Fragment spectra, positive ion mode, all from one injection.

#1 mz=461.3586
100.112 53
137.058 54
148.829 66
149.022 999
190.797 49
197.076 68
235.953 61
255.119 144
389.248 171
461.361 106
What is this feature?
Ion C29H49O4+, likely [M+H]+ of C29H48O4; structure open. Class: Benzene and substituted derivatives. Confidence 0.77. RT 83.6 min.
Annotated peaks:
m/z 461.361 C29H49O4+ (precursor)
m/z 149.022 C8H5O3+
Candidates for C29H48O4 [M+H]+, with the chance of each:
1-O-decyl 2-O-undecyl benzene-1,2-dicarboxylate, CCCCCCCCCCCOC(=O)c1ccccc1C(=O)OCCCCCCCCCC, p=0.20
2-henicosoxycarbonylbenzoic acid, CCCCCCCCCCCCCCCCCCCCCOC(=O)c1ccccc1C(=O)O, p=0.07
other, p=0.73

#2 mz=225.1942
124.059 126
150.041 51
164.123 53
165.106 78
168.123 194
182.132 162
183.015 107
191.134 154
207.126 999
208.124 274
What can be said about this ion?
Ion formula C13H25N2O+; adduct and structure open. A better scan would help confirm this. Much of the strong signal is not assigned to this ion. RT 83.8 min.

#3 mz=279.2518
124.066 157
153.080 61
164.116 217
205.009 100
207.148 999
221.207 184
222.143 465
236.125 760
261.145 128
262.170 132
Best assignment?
Ion formula probably C16H31N4+. A better scan would help confirm this. Much of the strong signal is not assigned to this ion. RT 83.9 min.

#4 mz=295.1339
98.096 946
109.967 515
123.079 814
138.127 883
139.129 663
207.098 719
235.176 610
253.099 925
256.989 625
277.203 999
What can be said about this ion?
Likely siloxane background ion. A better scan would help confirm this. Confidence 0.93. RT 84.0 min.

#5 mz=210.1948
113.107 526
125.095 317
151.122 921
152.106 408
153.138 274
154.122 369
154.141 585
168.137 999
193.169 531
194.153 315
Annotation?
Ion formula C12H24N3+; adduct and structure open. A better scan would help confirm this. Much of the strong signal is not assigned to this ion. RT 84.0 min.

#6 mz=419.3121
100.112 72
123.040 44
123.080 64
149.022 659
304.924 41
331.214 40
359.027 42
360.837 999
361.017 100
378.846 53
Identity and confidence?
Ion formula probably C26H43O4+. RT 84.1 min.

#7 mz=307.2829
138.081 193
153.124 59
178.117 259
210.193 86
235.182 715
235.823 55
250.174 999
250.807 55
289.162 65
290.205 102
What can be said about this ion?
Ion formula C18H35N4+; adduct and structure open. A better scan would help confirm this. Much of the strong signal is not assigned to this ion. RT 84.2 min.

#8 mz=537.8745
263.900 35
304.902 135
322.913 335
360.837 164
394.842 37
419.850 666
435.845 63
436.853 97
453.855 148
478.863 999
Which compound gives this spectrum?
Likely inorganic or metal-containing ion. Confidence 0.80. RT 84.4 min.

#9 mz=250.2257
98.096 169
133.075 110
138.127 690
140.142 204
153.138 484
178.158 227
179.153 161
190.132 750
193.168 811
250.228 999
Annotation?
By mass alone: 153.138 C9H17N2+, 140.142 C9H18N+, 138.127 C9H16N+, 98.096 C6H12N+. RT 84.4 min.

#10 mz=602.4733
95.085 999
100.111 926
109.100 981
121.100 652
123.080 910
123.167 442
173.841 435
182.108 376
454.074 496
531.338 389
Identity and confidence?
Ion formula probably C37H64NO5+. Confidence 0.74. RT 84.4 min.
Annotated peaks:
m/z 182.108 C14H14+•
m/z 123.080 C8H11O+
m/z 121.100 C9H13+
m/z 109.100 C8H13+
m/z 100.111 C6H14N+
m/z 95.085 C7H11+
Candidates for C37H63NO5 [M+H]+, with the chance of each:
COC1CC23COCC(C)(C1OCC(C)(N)C(C)C)C2CCC1C3=CCC2(C)C(C(=O)O)C(C)(C(C)C(C)C)CCC12C, p=0.10
other, p=0.90

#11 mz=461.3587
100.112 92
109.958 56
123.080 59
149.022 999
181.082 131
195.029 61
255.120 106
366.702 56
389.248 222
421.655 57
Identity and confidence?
Ion C29H49O4+, likely [M+H]+ of C29H48O4; structure open. Class: Benzene and substituted derivatives. Confidence 0.78. RT 84.7 min.
Annotated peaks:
m/z 149.022 C8H5O3+
m/z 123.080 C8H11O+
Candidates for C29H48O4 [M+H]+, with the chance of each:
1-O-decyl 2-O-undecyl benzene-1,2-dicarboxylate, CCCCCCCCCCCOC(=O)c1ccccc1C(=O)OCCCCCCCCCC, p=0.20
2-henicosoxycarbonylbenzoic acid, CCCCCCCCCCCCCCCCCCCCCOC(=O)c1ccccc1C(=O)O, p=0.07
other, p=0.73

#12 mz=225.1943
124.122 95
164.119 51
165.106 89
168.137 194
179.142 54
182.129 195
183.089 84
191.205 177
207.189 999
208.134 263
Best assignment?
Ion formula probably C13H25N2O+. Much of the strong signal is not assigned to this ion. RT 85.0 min.

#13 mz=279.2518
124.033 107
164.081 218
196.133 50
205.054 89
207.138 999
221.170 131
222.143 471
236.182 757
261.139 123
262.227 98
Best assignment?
Ion formula probably C16H31N4+. A better scan would help confirm this. Much of the strong signal is not assigned to this ion. RT 85.0 min.

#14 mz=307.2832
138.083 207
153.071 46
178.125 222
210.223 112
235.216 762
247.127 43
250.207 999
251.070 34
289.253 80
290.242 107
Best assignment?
Ion formula C18H35N4+; adduct and structure open. A better scan would help confirm this. Much of the strong signal is not assigned to this ion. RT 85.4 min.

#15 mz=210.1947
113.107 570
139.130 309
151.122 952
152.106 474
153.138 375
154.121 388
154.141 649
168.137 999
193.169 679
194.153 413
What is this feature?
Ion formula C12H24N3+; adduct and structure open. A better scan would help confirm this. Much of the strong signal is not assigned to this ion. RT 85.4 min.

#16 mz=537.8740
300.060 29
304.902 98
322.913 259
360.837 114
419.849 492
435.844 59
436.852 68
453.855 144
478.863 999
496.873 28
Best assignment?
Likely inorganic or metal-containing ion. Confidence 0.80. RT 85.5 min.

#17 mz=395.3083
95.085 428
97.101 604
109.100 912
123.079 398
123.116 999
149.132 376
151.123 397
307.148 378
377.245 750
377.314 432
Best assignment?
By mass alone: 151.123 C9H15N2+, 149.132 C11H17+, 123.116 C9H15+, 109.100 C8H13+, 97.101 C7H13+, 95.085 C7H11+. RT 85.6 min.

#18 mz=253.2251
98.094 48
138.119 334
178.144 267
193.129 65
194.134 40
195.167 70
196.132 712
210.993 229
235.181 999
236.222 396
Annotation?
Ion formula C15H29N2O+; adduct and structure open. A better scan would help confirm this. Much of the strong signal is not assigned to this ion. RT 85.8 min.

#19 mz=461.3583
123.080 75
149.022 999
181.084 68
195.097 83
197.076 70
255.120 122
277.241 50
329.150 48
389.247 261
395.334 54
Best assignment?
Ion C29H49O4+, likely [M+H]+ of C29H48O4; structure open. Class: Benzene and substituted derivatives. Confidence 0.77. RT 85.8 min.
Annotated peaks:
m/z 149.022 C8H5O3+
m/z 123.080 C8H11O+
Candidates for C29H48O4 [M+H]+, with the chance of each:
1-O-decyl 2-O-undecyl benzene-1,2-dicarboxylate, CCCCCCCCCCCOC(=O)c1ccccc1C(=O)OCCCCCCCCCC, p=0.20
2-henicosoxycarbonylbenzoic acid, CCCCCCCCCCCCCCCCCCCCCOC(=O)c1ccccc1C(=O)O, p=0.07
other, p=0.73

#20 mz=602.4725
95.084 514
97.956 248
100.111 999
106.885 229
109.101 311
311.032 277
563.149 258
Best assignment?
Ion formula probably C37H64NO5+. Confidence 0.74. RT 86.0 min.
Annotated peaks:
m/z 109.101 C8H13+
m/z 100.111 C6H14N+
m/z 95.084 C7H11+
Candidates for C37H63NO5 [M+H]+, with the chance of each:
COC1CC23COCC(C)(C1OCC(C)(N)C(C)C)C2CCC1C3=CCC2(C)C(C(=O)O)C(C)(C(C)C(C)C)CCC12C, p=0.24
CCC(N)(CC)COC1C(OC)CC23COCC1(C)C2CCC1C3=CCC2(C)C(C(=O)O)C(C)(C(C)C(C)C)CCC12C, p=0.07
CCC(N)(CC)COC1C(OC)CC2(C)COCC13C1=CCC4(C)C(C(=O)O)C(C)(C(C)C(C)C)CCC4(C)C1CCC23, p=0.04
COC1CC2(C)COCC3(C4=CCC5(C)C(C(=O)O)C(C)(C(C)C(C)C)CCC5(C)C4CCC23)C1OCC(C)(N)C(C)C, p=0.03
COC1CC2(C)COCC3(C4=CCC5(C)C(C(=O)O)C(C)(C(C)C(C)C)CCC5(C)C4CCC23)C1OCC(N)C(C)(C)C, p=0.03
other, p=0.59

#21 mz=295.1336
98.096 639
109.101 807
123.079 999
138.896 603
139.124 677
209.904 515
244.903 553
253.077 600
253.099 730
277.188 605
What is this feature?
Likely siloxane background ion. A better scan would help confirm this. Confidence 0.93. RT 86.1 min.

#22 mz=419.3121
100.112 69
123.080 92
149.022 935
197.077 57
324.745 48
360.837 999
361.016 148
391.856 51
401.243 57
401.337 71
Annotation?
By mass alone: 123.080 C8H11O+, 100.112 C6H14N+. RT 86.2 min.

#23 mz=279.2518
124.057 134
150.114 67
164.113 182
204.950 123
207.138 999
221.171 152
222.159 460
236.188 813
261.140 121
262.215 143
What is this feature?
Ion formula probably C16H31N4+. A better scan would help confirm this. Much of the strong signal is not assigned to this ion. RT 86.3 min.

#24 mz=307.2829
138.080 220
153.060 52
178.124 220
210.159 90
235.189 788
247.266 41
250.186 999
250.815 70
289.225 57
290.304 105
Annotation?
Ion formula C18H35N4+; adduct and structure open. A better scan would help confirm this. Much of the strong signal is not assigned to this ion. RT 86.4 min.

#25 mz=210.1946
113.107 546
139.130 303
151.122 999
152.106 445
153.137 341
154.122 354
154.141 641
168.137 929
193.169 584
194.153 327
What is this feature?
Ion formula C12H24N3+; adduct and structure open. A better scan would help confirm this. Much of the strong signal is not assigned to this ion. RT 86.5 min.

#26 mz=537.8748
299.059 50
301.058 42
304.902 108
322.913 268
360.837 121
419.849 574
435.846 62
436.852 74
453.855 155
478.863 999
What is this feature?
Likely inorganic or metal-containing ion. Confidence 0.80. RT 86.5 min.

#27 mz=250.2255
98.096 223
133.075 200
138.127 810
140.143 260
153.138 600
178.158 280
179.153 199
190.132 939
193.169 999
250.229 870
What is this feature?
By mass alone: 153.138 C9H17N2+, 140.143 C9H18N+, 138.127 C9H16N+, 98.096 C6H12N+. RT 86.7 min.

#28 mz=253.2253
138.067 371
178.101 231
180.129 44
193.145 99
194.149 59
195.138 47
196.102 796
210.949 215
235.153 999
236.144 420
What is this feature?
Ion formula C15H29N2O+; adduct and structure open. A better scan would help confirm this. Much of the strong signal is not assigned to this ion. RT 86.9 min.

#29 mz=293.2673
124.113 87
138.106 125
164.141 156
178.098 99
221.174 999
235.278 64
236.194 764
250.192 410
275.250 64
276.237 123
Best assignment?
Ion formula C17H33N4+; adduct and structure open. A better scan would help confirm this. Much of the strong signal is not assigned to this ion. RT 86.9 min.

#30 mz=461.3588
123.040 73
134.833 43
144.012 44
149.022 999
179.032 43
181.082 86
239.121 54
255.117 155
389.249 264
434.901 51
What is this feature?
Ion C29H49O4+, likely [M+H]+ of C29H48O4; structure open. Confidence 0.78. RT 86.9 min.
Annotated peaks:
m/z 179.032 C9H7O4+
m/z 149.022 C8H5O3+
Candidates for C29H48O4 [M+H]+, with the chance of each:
1-O-decyl 2-O-undecyl benzene-1,2-dicarboxylate, CCCCCCCCCCCOC(=O)c1ccccc1C(=O)OCCCCCCCCCC, p=0.20
2-henicosoxycarbonylbenzoic acid, CCCCCCCCCCCCCCCCCCCCCOC(=O)c1ccccc1C(=O)O, p=0.07
other, p=0.73

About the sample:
Species: Mus musculus
Preparation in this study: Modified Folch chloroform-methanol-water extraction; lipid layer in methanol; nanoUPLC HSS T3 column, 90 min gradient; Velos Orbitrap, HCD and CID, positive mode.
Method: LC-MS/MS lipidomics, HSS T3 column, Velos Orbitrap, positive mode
Material: lung
Strain: C57BL/6J
Dataset: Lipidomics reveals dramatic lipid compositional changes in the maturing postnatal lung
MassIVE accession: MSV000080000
